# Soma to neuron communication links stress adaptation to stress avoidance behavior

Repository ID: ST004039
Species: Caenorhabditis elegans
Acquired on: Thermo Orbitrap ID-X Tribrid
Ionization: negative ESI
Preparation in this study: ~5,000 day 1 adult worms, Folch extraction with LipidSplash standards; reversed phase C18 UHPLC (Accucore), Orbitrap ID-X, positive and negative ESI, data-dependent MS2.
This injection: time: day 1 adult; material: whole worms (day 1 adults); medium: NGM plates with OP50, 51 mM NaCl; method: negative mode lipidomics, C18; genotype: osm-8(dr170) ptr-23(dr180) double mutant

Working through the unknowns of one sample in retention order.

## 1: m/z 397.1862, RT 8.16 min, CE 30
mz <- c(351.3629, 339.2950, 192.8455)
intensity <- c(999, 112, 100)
Ion formula probably C20H29O8-. Another ion of the same compound would help confirm this. The spectrum may be mixed.

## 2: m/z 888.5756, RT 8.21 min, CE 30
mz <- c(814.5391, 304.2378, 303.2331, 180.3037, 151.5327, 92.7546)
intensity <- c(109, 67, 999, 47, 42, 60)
annotation <- c("C47H77NO8P- (loss of C3H6O2)", NA, "C20H31O2-", NA, NA, NA)
Composition C50H83NO10P-; not identified further. (p = 1.00)

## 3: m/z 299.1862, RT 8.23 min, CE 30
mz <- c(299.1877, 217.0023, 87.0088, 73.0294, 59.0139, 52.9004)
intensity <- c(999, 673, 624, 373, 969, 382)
annotation <- c("C16H27O5- (precursor)", NA, "C3H3O3-", "C3H5O2-", "C2H3O2-", NA)
Ion formula probably C16H27O5-. (p = 0.85) The spectrum may be mixed.

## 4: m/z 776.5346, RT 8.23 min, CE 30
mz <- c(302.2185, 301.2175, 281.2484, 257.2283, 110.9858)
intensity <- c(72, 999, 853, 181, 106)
A weak lead: PC 32:2, C40H76NO8P, [M+HCOO]-. What was isolated is the M+2 isotope of that ion. (p = 0.61)

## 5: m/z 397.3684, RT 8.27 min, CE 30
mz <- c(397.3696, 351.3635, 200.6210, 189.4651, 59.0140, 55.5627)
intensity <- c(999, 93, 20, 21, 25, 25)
annotation <- c("C25H49O3- (precursor)", "C24H47O- (loss of CH2O2)", NA, NA, "C2H3O2-", NA)
Composition C25H49O3-; not identified further. (p = 0.98)

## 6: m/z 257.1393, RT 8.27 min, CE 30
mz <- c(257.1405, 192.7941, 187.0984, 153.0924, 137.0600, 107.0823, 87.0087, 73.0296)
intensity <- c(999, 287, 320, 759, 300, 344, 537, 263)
annotation <- c("C13H21O5- (precursor)", NA, "C9H15O4- (loss of C4H6O)", "C9H13O2- (loss of C4H8O3)", "C8H9O2- (loss of C5H12O3)", NA, "C3H3O3- (loss of C10H18O2)", "C3H5O2- (loss of C10H16O3)")
Ion formula probably C13H21O5-. (p = 0.80) The spectrum may be mixed.
Chance of each structure for C13H22O5 [M-H]-: 30% CC1=CC(=O)CC(C)(C)C1(O)C(O)C(O)C(C)O; 70% something else

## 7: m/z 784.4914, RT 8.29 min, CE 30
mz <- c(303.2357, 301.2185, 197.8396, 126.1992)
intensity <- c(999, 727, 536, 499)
Ion formula probably C45H71NO8P-.

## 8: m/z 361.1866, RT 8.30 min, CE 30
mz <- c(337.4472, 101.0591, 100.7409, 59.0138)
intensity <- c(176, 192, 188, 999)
annotation <- c(NA, NA, NA, "C2H3O2-")
Composition C17H29O8-; not identified further. This scan alone may not settle the call. (p = 0.94) The spectrum may be mixed.

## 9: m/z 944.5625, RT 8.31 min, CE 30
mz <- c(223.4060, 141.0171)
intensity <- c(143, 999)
annotation <- c(NA, "C4H6NaO4-")
Ion formula probably C50H84NNaO12P-. Another ion of the same compound would help confirm this. (p = 0.55)

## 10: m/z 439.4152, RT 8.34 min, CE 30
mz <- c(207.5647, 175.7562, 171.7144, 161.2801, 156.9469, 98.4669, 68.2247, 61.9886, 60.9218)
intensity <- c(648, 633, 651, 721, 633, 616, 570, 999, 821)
Ion formula probably C28H55O3-. Some main peaks are unassigned, so the spectrum may be mixed.

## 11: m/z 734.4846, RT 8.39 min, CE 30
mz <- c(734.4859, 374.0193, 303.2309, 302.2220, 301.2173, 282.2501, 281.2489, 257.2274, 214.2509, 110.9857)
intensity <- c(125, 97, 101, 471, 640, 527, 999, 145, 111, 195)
Likely formula C42H71O8P ([M-H]-, ion C42H70O8P-). What was isolated is the M+1 isotope of that ion. (p = 0.93)

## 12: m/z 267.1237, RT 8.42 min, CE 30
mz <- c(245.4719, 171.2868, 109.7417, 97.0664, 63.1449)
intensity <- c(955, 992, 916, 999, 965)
Ion formula probably C14H19O5-. Another ion of the same compound would help confirm this. The spectrum may be mixed.

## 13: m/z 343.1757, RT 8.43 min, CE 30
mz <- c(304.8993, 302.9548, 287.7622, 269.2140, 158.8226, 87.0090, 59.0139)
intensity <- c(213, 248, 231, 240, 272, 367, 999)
annotation <- c(NA, NA, NA, NA, NA, "C3H3O3-", "C2H3O2-")
Ion formula probably C17H27O7-. (p = 0.76) The spectrum may be mixed.

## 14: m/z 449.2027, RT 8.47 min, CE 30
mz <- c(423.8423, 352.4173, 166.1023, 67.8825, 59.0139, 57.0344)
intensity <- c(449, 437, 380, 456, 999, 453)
Composition C20H33O11-; not identified further. This scan alone may not settle the call. The spectrum may be mixed.

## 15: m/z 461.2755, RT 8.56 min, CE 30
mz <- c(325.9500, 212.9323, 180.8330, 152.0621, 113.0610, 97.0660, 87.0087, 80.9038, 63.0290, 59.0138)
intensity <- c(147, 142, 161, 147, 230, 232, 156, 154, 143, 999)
annotation <- c(NA, NA, NA, NA, "C6H9O2-", "C6H9O-", "C3H3O3-", NA, NA, "C2H3O2-")
Ion formula probably C23H41O9-. Another ion of the same compound would help confirm this. (p = 0.56) The spectrum may be mixed.

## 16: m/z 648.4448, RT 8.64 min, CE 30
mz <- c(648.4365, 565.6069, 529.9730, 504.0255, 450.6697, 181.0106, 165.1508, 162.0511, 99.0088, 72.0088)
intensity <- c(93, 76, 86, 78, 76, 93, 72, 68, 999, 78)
No formula scored well. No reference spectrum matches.

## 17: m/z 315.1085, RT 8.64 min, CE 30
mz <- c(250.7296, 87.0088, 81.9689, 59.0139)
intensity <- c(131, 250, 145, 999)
annotation <- c(NA, "C3H3O3-", NA, "C2H3O2-")
Ion formula probably C14H19O8-. (p = 0.82) The spectrum may be mixed.

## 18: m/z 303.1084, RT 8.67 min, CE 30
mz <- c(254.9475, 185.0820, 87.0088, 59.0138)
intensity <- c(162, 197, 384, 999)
annotation <- c(NA, "C9H13O4- (loss of C4H6O4)", "C3H3O3-", "C2H3O2-")
Composition C13H19O8-; not identified further. This scan alone may not settle the call. (p = 0.91) The spectrum may be mixed.

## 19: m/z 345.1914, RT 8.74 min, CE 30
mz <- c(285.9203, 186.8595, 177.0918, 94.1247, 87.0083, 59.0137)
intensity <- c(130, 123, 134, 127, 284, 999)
annotation <- c(NA, NA, "C11H13O2- (loss of C6H16O5)", NA, "C3H3O3-", "C2H3O2-")
Ion formula probably C17H29O7-. (p = 0.65) The spectrum may be mixed.

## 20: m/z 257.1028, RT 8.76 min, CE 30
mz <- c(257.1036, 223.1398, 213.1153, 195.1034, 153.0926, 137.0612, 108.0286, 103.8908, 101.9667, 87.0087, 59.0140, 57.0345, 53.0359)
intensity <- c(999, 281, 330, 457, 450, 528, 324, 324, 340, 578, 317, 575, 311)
annotation <- c("C12H17O6- (precursor)", NA, NA, "C11H15O3- (loss of CH2O3)", "C9H13O2- (loss of C3H4O4)", "C8H9O2- (loss of C4H8O4)", NA, NA, NA, "C3H3O3- (loss of C9H14O3)", "C2H3O2- (loss of C10H14O4)", "C3H5O-", NA)
Ion formula probably C12H17O6-. (p = 0.89) The spectrum may be mixed.

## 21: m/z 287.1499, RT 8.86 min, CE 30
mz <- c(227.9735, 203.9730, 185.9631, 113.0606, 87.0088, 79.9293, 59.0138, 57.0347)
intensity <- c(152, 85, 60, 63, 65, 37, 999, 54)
annotation <- c(NA, NA, NA, "C6H9O2- (loss of C8H14O4)", "C3H3O3-", NA, "C2H3O2-", "C3H5O-")
Ion formula probably C14H23O6-. (p = 0.57) The spectrum may be mixed.

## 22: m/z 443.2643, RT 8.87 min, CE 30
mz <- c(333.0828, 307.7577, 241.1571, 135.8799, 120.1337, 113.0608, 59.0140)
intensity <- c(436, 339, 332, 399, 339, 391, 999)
Ion formula probably C23H39O8-. This scan alone may not settle the call. Some main peaks are unassigned, so the spectrum may be mixed. The spectrum may be mixed.

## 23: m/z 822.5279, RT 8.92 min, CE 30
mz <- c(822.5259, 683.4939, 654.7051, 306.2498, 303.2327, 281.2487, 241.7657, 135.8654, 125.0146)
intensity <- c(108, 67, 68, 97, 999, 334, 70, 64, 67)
annotation <- c("C45H77NO10P- (precursor)", NA, NA, NA, "C20H31O2-", "C18H33O2-", NA, NA, NA)
Composition C45H77NO10P-; not identified further. This scan alone may not settle the call. (p = 0.95)

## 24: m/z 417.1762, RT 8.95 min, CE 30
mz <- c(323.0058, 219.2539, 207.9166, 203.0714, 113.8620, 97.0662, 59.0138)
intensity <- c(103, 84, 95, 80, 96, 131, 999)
annotation <- c(NA, NA, NA, "C12H11O3-", NA, "C6H9O-", "C2H3O2-")
Ion formula probably C19H29O10-. (p = 0.65) The spectrum may be mixed.

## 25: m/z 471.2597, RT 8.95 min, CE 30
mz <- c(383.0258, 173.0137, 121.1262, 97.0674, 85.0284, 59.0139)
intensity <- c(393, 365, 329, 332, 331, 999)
Ion formula probably C24H39O9-. Another ion of the same compound would help confirm this. Some main peaks are unassigned, so the spectrum may be mixed. The spectrum may be mixed.

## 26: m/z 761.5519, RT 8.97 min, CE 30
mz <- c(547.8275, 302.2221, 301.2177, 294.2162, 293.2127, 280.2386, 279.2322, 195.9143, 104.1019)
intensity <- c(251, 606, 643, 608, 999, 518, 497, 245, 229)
Ion formula probably C41H79NO9P-. What was isolated is the M+1 isotope of that ion. The spectrum may be mixed.

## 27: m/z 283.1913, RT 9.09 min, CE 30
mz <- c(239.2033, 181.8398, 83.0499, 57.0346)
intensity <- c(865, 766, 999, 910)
annotation <- c(NA, NA, "C5H7O-", "C3H5O-")
Likely formula C16H28O4 ([M-H]-, ion C16H27O4-). (p = 0.75) The spectrum may be mixed.
Chance of each structure for C16H28O4 [M-H]-: 18% Koninginin A, CCCCCCC1OC23OC1CCC2C(O)CCC3O; 12% 10-Hexyl-11,12-dioxatricyclo[7.2.1.01,6]dodecane-2,3-diol, CCCCCCC1OC23OC1CCC2CCC(O)C3O; 4% Koninginin C, CCCCCCC1OC23OC1CCC2CC(O)CC3O; 3% 2,7-dibutyloct-4-enedioic acid, CCCCC(CC=CCC(CCCC)C(=O)O)C(=O)O; 63% something else

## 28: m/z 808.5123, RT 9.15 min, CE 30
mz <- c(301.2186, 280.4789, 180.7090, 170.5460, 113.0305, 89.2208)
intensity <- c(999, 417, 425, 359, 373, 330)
Ion formula probably C44H75NO10P-. This scan alone may not settle the call. Some main peaks are unassigned, so the spectrum may be mixed.

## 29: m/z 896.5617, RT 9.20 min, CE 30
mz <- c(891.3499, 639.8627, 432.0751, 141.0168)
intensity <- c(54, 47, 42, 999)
Ion formula probably C48H83NO12P-. Another ion of the same compound would help confirm this. Some main peaks are unassigned, so the spectrum may be mixed.
